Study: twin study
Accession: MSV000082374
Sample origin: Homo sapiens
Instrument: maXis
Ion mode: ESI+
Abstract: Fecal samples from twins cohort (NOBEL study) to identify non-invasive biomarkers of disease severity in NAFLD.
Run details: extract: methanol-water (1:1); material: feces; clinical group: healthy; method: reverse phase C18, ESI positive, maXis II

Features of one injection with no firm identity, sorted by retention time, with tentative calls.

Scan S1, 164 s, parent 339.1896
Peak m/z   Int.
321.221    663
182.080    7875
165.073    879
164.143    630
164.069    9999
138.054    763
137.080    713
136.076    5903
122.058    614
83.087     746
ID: Small ions: 164.143 C11H18N+, 136.076 C8H10NO+. Commonly read as 136.076 (tyrosine immonium), though other structures fit. Formula: undetermined. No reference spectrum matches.

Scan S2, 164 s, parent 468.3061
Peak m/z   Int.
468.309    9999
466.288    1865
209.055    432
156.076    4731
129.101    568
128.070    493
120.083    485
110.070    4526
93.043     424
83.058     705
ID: Ranked ion formulas (unconfirmed): C24H42N3O6+ 0.59. If right, neutral C24H41N3O6, [M+H]+. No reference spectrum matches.

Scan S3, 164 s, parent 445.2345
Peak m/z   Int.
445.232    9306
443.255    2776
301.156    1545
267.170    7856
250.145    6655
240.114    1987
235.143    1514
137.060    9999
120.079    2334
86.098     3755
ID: Best ion formula, uncertain: C24H33N2O6+. A better scan would help confirm this. (p = 0.79).
Structure candidates for C24H32N2O6 [M+H]+, most likely first: JBIR-94, COc1cc(CCC(=O)NCCCCNC(=O)CCc2ccc(O)c(OC)c2)ccc1O 33% | none of these 67%

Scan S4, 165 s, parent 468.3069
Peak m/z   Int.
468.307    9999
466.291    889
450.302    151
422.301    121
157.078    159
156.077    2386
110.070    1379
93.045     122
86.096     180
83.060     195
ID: Ion C24H42N3O6+, likely [M+H]+ of C24H41N3O6; structure open. A better scan would help confirm this. (p = 0.71)

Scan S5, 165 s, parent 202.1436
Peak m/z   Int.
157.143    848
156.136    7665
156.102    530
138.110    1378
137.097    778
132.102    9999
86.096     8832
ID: Ion C10H20NO3+, likely [M+H]+ of C10H19NO3; structure open. Likely class: Carboxylic acids and derivatives. (p = 0.81).
Structure candidates for C10H19NO3 [M+H]+, most likely first: 3-methyl-2-(2-methylpropanoylamino)pentanoic acid, CCC(C)C(NC(=O)C(C)C)C(=O)O 6% | C4:0 N-Acyl Leucine, CCCC(=O)NC(CC(C)C)C(=O)O 4% | none of these 90%

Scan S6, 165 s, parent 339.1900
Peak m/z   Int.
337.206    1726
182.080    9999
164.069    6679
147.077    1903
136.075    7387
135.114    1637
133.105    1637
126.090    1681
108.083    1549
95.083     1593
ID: Peaks explained: 182.080 C9H12NO3+, 164.069 C9H10NO2+, 136.075 C8H10NO+. Best ion formula, uncertain: C17H27N2O5+. (p = 0.52)

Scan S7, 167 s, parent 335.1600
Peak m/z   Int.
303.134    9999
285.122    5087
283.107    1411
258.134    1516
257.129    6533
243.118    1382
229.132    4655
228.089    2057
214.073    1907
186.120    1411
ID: Precursor loses CH4O to 303.134. Main product ions: 303.134 C16H19N2O4+, 285.122 C16H17N2O3+, 257.129 C15H17N2O2+. Ion C17H23N2O5+, likely [M+H]+ of C17H22N2O5; structure open. (p = 0.71)

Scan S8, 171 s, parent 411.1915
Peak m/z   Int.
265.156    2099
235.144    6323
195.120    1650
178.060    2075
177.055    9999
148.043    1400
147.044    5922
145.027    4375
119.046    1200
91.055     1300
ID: Tentatively COc1cc(C=CC(=O)NCCCCNC(=O)C=Cc2ccc(O)cc2)ccc1O (C23H26N2O5, [M+H]+). (p = 0.67).
Structure candidates for C23H26N2O5 [M+H]+, most likely first: COc1cc(C=CC(=O)NCCCCNC(=O)C=Cc2ccc(O)cc2)ccc1O 67% | Coumaroyl feruloylputrescine, COc1cc(C=CC(=O)N(CCCCN)C(=O)C=Cc2ccc(O)cc2)ccc1O 4% | none of these 29%

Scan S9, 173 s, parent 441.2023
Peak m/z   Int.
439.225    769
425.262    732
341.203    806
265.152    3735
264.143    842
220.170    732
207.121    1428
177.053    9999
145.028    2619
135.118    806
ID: Assigned ions: 264.143 C11H22NO6+, 207.121 C9H19O5+, 177.053 C10H9O3+, 145.028 C9H5O2+. Likely Diferuloyl putrescine, COc1cc(C=CC(=O)NCCCCNC(=O)C=Cc2ccc(O)c(OC)c2)ccc1O or a close isomer (C24H28N2O6, [M+H]+). (p = 0.74).
Structure candidates for C24H28N2O6 [M+H]+, most likely first: Diferuloyl putrescine, COc1cc(C=CC(=O)NCCCCNC(=O)C=Cc2ccc(O)c(OC)c2)ccc1O 45% | none of these 55%

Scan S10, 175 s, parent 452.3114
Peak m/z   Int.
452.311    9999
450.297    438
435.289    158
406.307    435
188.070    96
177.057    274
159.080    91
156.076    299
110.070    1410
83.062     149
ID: Precursor loses CH2O2 to 406.307. Fragments: 406.307 C23H40N3O3+, 188.070 C11H10NO2+, 156.076 C6H10N3O2+, 110.070 C5H8N3+. Ion C24H42N3O5+, likely [M+H]+ of C24H41N3O5; structure open. (p = 0.79).
Structure candidates for C24H41N3O5 [M+H]+, most likely first: O=C(O)CCCCCCCCCCCCCCCCC(=O)NC(Cc1cnc[nH]1)C(=O)O (in silico) 17% | none of these 83%

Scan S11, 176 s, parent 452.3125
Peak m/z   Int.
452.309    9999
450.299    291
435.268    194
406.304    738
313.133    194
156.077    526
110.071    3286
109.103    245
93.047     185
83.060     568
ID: Best ion formula, uncertain: C24H42N3O5+. (p = 0.58).
Structure candidates for C24H41N3O5 [M+H]+, most likely first: O=C(O)CCCCCCCCCCCCCCCCC(=O)NC(Cc1cnc[nH]1)C(=O)O (in silico) 16% | none of these 84%

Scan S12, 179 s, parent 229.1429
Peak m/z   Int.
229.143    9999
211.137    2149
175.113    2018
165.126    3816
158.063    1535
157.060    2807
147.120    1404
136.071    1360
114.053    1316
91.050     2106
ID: Precursor loses CH2O2 + H2O to 165.126. Ion C12H21O4+, likely [M+H]+ of C12H20O4; structure open.

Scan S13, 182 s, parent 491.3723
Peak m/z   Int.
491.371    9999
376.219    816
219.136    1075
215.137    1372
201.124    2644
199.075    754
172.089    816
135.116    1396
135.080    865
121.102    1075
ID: Fragments: 219.136 C14H19O2+, 135.116 C10H15+. Best ion formula, uncertain: C30H51O5+.

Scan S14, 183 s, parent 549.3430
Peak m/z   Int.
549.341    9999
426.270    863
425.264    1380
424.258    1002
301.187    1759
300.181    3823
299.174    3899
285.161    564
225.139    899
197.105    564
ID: Ion C32H45N4O4+, likely [M+H]+ of C32H44N4O4; structure open. Likely class: Tetrapyrroles and derivatives. A better scan would help confirm this. (p = 0.87)

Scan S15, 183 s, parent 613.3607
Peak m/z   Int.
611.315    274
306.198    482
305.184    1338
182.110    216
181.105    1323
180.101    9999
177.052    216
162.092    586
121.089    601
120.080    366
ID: Fragments: 305.184 C17H25N2O3+, 180.101 C10H14NO2+, 162.092 C10H12NO+. Best ion formula, uncertain: C33H49N4O7+. (p = 0.70)

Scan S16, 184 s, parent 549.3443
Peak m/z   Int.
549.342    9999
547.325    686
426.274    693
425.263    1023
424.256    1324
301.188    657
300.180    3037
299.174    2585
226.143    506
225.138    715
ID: Ion C32H45N4O4+, likely [M+H]+ of C32H44N4O4; structure open. A better scan would help confirm this. (p = 0.79)

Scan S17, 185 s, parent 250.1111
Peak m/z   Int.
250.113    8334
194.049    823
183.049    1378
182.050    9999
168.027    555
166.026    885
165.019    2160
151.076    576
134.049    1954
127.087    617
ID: Precursor loses C5H8 to 182.050. Formula: undetermined. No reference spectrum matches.

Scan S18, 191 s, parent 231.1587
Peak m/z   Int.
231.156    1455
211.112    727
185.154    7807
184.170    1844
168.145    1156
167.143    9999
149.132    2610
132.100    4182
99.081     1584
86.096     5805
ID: Precursor loses CH2O2 to 185.154, CH2O2 + H2O to 167.143. Small ions: 99.081 C6H11O+, 86.096 C5H12N+. Commonly read as 86.096 (leucine or isoleucine immonium), though other structures fit. Formula: undetermined. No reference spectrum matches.

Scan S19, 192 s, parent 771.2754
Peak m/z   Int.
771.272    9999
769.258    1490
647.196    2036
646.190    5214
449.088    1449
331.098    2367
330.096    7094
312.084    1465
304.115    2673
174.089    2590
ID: Formula: undetermined. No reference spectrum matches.

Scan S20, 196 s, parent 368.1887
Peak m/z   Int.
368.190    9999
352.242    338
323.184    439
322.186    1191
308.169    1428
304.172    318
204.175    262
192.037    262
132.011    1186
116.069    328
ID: Precursor loses C2H4O2 to 308.169, CH2O2 + H2O to 304.172. Best ion formula, uncertain: C19H30NO4S+. A better scan would help confirm this.

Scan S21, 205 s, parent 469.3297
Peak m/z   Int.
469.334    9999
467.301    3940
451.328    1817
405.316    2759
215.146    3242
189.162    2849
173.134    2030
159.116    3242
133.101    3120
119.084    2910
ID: Precursor loses CH2O2 + H2O to 405.316. Small ions: 133.101 C10H13+. Formula: undetermined. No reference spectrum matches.

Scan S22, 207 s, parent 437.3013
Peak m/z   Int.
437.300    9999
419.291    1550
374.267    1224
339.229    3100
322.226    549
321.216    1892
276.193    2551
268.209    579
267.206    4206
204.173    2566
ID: Precursor loses H2O to 419.291. Ranked ion formulas (unconfirmed): C24H41N2O5+ 0.47. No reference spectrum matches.

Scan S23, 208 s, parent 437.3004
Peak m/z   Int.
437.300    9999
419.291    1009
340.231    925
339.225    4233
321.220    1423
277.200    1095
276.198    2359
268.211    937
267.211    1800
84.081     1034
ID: Precursor loses H2O to 419.291. Small ions: 84.081 C5H10N+. Commonly read as 84.081 (lysine or pipecolate immonium), though other structures fit. Formula: undetermined. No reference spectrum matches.

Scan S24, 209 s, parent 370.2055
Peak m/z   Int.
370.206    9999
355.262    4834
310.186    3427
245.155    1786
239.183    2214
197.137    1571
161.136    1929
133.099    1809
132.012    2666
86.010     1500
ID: Best ion formula, uncertain: C19H32NO4S+. A better scan would help confirm this.

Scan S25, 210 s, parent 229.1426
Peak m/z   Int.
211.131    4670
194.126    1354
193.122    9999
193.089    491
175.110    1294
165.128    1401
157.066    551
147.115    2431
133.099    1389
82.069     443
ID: Precursor loses 2 H2O to 193.122, 3 H2O to 175.110. Ion C12H21O4+, likely [M+H]+ of C12H20O4; structure open. A better scan would help confirm this. (p = 0.73)

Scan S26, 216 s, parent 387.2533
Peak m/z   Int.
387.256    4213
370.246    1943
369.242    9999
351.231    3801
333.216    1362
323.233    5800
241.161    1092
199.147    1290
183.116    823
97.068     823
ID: Precursor loses H2O to 369.242, 2 H2O to 351.231. Ion C24H35O4+, likely [M+H]+ of C24H34O4; structure open. Likely class: Steroids and steroid derivatives. A better scan would help confirm this. (p = 0.85).
Structure candidates for C24H34O4 [M+H]+, most likely first: 3,12-Dioxochol-4-en-24-oic Acid, CC(CCC(=O)O)C1CCC2C3CCC4=CC(=O)CCC4(C)C3CC(=O)C12C 41% | 7,12-Dioxochol-5-en-24-oic Acid, CC(CCC(=O)O)C1CCC2C3C(=O)C=C4CCCCC4(C)C3CC(=O)C12C 3% | none of these 56%

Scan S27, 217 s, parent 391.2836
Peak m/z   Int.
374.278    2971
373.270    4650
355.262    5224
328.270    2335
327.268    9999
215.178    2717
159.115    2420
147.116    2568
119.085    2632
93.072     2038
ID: Precursor loses 2 H2O to 355.262, CH2O2 + H2O to 327.268. Fragment formulas: 355.262 C24H35O2+, 327.268 C23H35O+, 215.178 C16H23+. Tentatively 12-Ketolithocholic acid, CC(CCC(=O)O)C1CCC2C3CCC4CC(O)CCC4(C)C3CC(=O)C12C or a related isomer (C24H38O4, [M+H]+). (p = 0.51).
Structure candidates for C24H38O4 [M+H]+, most likely first: 12-Ketolithocholic acid, CC(CCC(=O)O)C1CCC2C3CCC4CC(O)CCC4(C)C3CC(=O)C12C 23% | 3beta-Hydroxy-11-oxo-5beta-cholan-24-oic Acid, CC(CCC(=O)O)C1CCC2C3CCC4CC(O)CCC4(C)C3C(=O)CC12C 8% | 3a,7k-chenodeoxy-cholic-acid, CC(CCC(=O)O)C1CCC2C3C(=O)CC4CC(O)CCC4(C)C3CCC12C 5% | none of these 64%

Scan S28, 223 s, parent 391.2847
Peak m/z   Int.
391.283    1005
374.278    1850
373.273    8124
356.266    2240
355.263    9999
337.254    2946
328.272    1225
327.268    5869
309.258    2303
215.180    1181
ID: Precursor loses H2O to 373.273, 2 H2O to 355.263, 3 H2O to 337.254, CH2O2 + H2O to 327.268. Assigned ions: 373.273 C24H37O3+, 355.263 C24H35O2+, 337.254 C24H33O+, 327.268 C23H35O+, 309.258 C23H33+, 215.180 C16H23+. Tentatively 12-Ketolithocholic acid, CC(CCC(=O)O)C1CCC2C3CCC4CC(O)CCC4(C)C3CC(=O)C12C (C24H38O4, [M+H]+). (p = 0.59).
Structure candidates for C24H38O4 [M+H]+, most likely first: 12-Ketolithocholic acid, CC(CCC(=O)O)C1CCC2C3CCC4CC(O)CCC4(C)C3CC(=O)C12C 59% | CC(CCC(=O)O)C1CCC2C3CCC4CCCCC4(C)C3C(=O)C(O)C12C 7% | 3beta-Hydroxy-11-oxo-5beta-cholan-24-oic Acid, CC(CCC(=O)O)C1CCC2C3CCC4CC(O)CCC4(C)C3C(=O)CC12C 4% | 3a,7k-chenodeoxy-cholic-acid, CC(CCC(=O)O)C1CCC2C3C(=O)CC4CC(O)CCC4(C)C3CCC12C 4% | 7beta-Hydroxy-12-oxo-5beta-cholan-24-oic Acid, CC(CCC(=O)O)C1CCC2C3C(O)CC4CCCCC4(C)C3CC(=O)C12C 4% | none of these 22%

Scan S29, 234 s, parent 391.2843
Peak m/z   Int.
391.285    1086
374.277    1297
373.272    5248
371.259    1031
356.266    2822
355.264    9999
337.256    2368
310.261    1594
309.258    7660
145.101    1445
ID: Precursor loses H2O to 373.272, 2 H2O to 355.264. Assigned ions: 373.272 C24H37O3+, 355.264 C24H35O2+, 309.258 C23H33+. Tentatively 12-Ketolithocholic acid, CC(CCC(=O)O)C1CCC2C3CCC4CC(O)CCC4(C)C3CC(=O)C12C (C24H38O4, [M+H]+). Likely class: Steroids and steroid derivatives. (p = 0.59).
Structure candidates for C24H38O4 [M+H]+, most likely first: 12-Ketolithocholic acid, CC(CCC(=O)O)C1CCC2C3CCC4CC(O)CCC4(C)C3CC(=O)C12C 59% | CC(CCC(=O)O)C1CCC2C3CCC4CCCCC4(C)C3C(=O)C(O)C12C 7% | 3beta-Hydroxy-11-oxo-5beta-cholan-24-oic Acid, CC(CCC(=O)O)C1CCC2C3CCC4CC(O)CCC4(C)C3C(=O)CC12C 4% | 3a,7k-chenodeoxy-cholic-acid, CC(CCC(=O)O)C1CCC2C3C(=O)CC4CC(O)CCC4(C)C3CCC12C 4% | 7beta-Hydroxy-12-oxo-5beta-cholan-24-oic Acid, CC(CCC(=O)O)C1CCC2C3C(O)CC4CCCCC4(C)C3CC(=O)C12C 4% | none of these 22%

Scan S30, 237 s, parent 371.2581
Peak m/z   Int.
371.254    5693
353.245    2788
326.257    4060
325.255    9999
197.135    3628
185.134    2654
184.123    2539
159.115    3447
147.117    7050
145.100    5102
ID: The ion is C24H35O3+. A better scan would help confirm this.

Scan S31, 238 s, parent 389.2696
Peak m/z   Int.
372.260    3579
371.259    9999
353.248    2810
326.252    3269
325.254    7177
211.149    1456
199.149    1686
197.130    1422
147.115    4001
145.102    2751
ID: Precursor loses H2O to 371.259, 2 H2O to 353.248, CH2O2 + H2O to 325.254. The ion is C24H37O4+. A better scan would help confirm this.

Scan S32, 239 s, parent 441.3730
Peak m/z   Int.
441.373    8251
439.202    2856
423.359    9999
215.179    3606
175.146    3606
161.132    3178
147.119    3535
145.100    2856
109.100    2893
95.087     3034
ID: Main product ions: 423.359 C30H47O+, 215.179 C16H23+. The ion is C30H49O2+.

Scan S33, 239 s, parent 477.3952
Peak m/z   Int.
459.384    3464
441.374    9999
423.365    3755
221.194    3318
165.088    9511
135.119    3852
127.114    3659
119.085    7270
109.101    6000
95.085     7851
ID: Precursor loses H2O to 459.384, 2 H2O to 441.374, 3 H2O to 423.365. Best ion formula, uncertain: C30H53O4+.

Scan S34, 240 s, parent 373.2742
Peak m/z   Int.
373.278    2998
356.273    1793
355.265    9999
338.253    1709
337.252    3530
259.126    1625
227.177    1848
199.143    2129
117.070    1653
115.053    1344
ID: Precursor loses H2O to 355.265, 2 H2O to 337.252. Fragments: 337.252 C24H33O+, 117.070 C9H9+, 115.053 C9H7+. Best ion formula, uncertain: C24H37O3+.
